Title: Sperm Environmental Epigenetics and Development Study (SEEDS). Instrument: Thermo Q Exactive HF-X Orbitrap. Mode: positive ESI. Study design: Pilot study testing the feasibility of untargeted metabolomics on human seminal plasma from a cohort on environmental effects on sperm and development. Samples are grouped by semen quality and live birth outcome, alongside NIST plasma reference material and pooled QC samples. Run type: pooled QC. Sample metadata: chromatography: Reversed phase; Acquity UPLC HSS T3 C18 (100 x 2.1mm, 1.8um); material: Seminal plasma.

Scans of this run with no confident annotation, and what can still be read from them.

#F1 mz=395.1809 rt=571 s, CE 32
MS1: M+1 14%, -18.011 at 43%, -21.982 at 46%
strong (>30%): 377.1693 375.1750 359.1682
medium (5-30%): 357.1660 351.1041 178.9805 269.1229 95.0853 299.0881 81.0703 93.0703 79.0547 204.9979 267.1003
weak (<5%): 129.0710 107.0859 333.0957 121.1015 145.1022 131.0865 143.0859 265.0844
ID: Losses from the precursor: HF to 375.1750. By mass alone: 95.0853 C7H11+, 93.0703 C7H9+, 81.0703 C6H9+, 79.0547 C6H7+.

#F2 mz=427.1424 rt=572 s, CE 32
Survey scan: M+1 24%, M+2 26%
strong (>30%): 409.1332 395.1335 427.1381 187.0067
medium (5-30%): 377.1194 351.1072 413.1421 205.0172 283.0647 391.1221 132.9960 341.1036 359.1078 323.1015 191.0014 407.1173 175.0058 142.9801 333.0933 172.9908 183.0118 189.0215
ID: Losses from the precursor: H2O to 409.1332, 2 H2O to 391.1221.

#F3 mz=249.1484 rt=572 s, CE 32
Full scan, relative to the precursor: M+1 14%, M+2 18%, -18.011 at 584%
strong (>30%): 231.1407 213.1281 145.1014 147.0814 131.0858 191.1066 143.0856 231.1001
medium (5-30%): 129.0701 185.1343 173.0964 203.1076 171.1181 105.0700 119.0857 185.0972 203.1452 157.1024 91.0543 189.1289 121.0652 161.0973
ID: Losses from the precursor: 2 H2O to 213.1281, C2H6O to 203.1076. By mass alone: 145.1014 C11H13+, 143.0856 C11H11+, 131.0858 C10H11+, 129.0701 C10H9+, 121.0652 C8H9O+, 119.0857 C9H11+, 105.0700 C8H9+, 91.0543 C7H7+.

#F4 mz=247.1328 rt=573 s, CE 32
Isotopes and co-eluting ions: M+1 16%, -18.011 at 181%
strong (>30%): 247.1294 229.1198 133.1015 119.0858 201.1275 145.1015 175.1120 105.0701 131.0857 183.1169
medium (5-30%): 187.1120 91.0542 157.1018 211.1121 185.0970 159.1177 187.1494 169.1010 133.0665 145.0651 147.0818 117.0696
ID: Losses from the precursor: 2 H2O to 211.1121, CH2O2 to 201.1275, C2H4O2 to 187.1120, CH2O2 + H2O to 183.1169. By mass alone: 169.1010 C13H13+, 157.1018 C12H13+, 145.1015 C11H13+, 133.1015 C10H13+, 131.0857 C10H11+, 119.0858 C9H11+, 117.0696 C9H9+, 105.0701 C8H9+, 91.0542 C7H7+.

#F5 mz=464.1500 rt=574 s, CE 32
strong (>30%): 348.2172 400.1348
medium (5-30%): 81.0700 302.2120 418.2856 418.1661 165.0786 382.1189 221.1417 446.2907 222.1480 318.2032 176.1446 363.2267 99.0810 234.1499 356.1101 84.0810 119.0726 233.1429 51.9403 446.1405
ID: Losses from the precursor: CH2O2 + H2O to 400.1348. By mass alone: 99.0810 C6H11O+, 84.0810 C5H10N+, 81.0700 C6H9+. The spectrum may be mixed.

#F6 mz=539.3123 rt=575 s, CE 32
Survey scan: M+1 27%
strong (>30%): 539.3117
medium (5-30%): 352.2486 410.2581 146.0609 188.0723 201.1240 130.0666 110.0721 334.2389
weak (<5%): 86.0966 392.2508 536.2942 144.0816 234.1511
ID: Tentative composition C31H43N2O6+. (p = 0.51).
Peak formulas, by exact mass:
- m/z 86.0966 C5H12N+
- m/z 144.0816 C10H10N+
- m/z 146.0609 C9H8NO+
- m/z 201.1240 C9H17N2O3+
- m/z 334.2389 C20H32NO3+
- m/z 352.2486 C20H34NO4+
- m/z 392.2508 C30H32+•
- m/z 410.2581 C25H34N2O3+•
- m/z 539.3117 precursor

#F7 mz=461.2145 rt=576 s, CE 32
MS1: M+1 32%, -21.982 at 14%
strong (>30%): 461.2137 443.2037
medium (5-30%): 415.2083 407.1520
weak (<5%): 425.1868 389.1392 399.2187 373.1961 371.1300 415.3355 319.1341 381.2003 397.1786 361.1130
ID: Tentative composition C23H34NaO8+. This scan alone may not settle the call. (p = 0.80).
Peak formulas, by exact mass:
- m/z 415.2083 C22H32NaO6+ (loss of CH2O2)
- m/z 443.2037 C23H32NaO7+ (loss of H2O)
- m/z 461.2137 precursor

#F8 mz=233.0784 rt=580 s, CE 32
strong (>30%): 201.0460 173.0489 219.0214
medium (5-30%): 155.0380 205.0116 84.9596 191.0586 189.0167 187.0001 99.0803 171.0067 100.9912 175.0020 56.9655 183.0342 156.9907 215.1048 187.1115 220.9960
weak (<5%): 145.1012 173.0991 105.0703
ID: Tentative composition C11H14NaO4+. The call may need more than this one scan. Some main peaks are unassigned, so the spectrum may be mixed. The spectrum may be mixed.
